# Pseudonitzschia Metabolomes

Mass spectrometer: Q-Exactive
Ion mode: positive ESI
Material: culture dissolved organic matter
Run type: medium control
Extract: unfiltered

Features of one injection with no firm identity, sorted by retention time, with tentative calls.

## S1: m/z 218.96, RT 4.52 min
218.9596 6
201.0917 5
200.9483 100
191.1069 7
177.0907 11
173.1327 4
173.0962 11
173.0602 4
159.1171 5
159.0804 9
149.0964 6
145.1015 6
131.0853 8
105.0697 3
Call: No confident formula. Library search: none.

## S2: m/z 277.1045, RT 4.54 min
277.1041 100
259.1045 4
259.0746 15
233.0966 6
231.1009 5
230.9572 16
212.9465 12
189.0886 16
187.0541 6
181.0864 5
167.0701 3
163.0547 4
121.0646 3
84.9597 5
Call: By mass alone: 163.0547 C13H7+, 121.0646 C8H9O+. No confident formula. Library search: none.

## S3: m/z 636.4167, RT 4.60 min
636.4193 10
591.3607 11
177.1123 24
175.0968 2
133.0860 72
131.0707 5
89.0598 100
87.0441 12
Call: By mass alone: 133.0860 C6H13O3+, 89.0598 C4H9O2+, 87.0441 C4H7O2+. Possible markers: 133.0860 (polyethylene glycol unit), 89.0598 (polyethylene glycol unit). No confident formula. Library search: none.

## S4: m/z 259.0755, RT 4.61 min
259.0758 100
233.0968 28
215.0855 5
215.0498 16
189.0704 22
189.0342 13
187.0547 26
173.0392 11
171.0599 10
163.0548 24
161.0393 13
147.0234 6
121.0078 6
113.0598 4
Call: By mass alone: 163.0548 C13H7+, 113.0598 C6H9O2+. No confident formula. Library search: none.

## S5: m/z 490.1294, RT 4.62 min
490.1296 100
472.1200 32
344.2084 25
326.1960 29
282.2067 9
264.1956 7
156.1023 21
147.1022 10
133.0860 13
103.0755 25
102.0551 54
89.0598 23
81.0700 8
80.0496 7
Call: By mass alone: 156.1023 C8H14NO2+, 147.1022 C7H15O3+, 133.0860 C6H13O3+, 103.0755 C5H11O2+, 102.0551 C4H8NO2+, 89.0598 C4H9O2+, 81.0700 C6H9+, 80.0496 C5H6N+. Possible markers: 133.0860 (polyethylene glycol unit), 89.0598 (polyethylene glycol unit). No confident formula. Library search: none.

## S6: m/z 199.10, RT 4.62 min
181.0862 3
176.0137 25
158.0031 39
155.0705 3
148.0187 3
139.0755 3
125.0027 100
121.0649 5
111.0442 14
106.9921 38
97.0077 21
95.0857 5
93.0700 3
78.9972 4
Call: No confident formula. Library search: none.

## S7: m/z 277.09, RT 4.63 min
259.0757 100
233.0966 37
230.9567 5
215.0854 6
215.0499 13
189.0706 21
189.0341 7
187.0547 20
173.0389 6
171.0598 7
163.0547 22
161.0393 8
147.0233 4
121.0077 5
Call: Likely calcium adduct ion: CaC17H17O+. (p = 0.59)

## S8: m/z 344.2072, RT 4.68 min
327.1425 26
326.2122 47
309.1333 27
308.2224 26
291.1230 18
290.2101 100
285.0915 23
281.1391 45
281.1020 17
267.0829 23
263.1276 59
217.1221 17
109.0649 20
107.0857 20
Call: By mass alone: 109.0649 C7H9O+, 107.0857 C8H11+. No confident formula. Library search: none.

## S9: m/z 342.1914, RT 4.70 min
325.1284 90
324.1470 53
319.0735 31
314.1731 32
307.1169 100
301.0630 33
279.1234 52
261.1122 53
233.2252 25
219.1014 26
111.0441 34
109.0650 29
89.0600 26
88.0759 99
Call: By mass alone: 111.0441 C6H7O2+, 109.0650 C7H9O+, 89.0600 C4H9O2+, 88.0759 C4H10NO+. Possible markers: 89.0600 (polyethylene glycol unit). No confident formula. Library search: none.

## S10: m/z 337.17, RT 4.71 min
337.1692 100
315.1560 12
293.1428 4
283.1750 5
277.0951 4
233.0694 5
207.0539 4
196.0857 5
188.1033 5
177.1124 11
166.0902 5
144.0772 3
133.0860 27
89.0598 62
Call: By mass alone: 144.0772 C5H10N3O2+, 133.0860 C6H13O3+, 89.0598 C4H9O2+. Possible markers: 133.0860 (polyethylene glycol unit), 89.0598 (polyethylene glycol unit). No confident formula. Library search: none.

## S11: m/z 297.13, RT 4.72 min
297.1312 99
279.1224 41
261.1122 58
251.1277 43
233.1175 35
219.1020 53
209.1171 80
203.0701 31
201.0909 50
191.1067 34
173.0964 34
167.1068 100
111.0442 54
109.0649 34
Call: By mass alone: 111.0442 C6H7O2+, 109.0649 C7H9O+. No confident formula. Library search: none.

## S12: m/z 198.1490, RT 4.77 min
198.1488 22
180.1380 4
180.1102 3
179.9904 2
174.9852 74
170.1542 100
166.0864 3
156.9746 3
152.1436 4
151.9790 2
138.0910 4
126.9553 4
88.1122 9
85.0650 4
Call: By mass alone: 170.1542 C10H20NO+, 88.1122 C5H14N+. No confident formula. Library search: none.

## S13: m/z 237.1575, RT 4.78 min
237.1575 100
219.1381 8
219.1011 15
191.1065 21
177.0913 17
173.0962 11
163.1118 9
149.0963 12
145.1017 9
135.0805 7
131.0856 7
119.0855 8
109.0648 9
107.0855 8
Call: No confident formula. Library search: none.

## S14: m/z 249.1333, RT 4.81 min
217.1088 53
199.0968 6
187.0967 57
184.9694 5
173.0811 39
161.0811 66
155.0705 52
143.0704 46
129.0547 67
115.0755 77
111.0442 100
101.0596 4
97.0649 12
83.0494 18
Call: By mass alone: 173.0811 C8H13O4+, 161.0811 C7H13O4+, 143.0704 C7H11O3+, 129.0547 C6H9O3+, 115.0755 C6H11O2+, 97.0649 C6H9O+, 83.0494 C5H7O+. No confident formula. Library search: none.

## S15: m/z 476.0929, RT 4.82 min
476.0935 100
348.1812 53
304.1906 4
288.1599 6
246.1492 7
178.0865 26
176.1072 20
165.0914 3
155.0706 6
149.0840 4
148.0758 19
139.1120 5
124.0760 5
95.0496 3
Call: By mass alone: 165.0914 C10H13O2+, 155.0706 C8H11O3+, 139.1120 C9H15O+, 124.0760 C7H10NO+, 95.0496 C6H7O+. No confident formula. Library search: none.
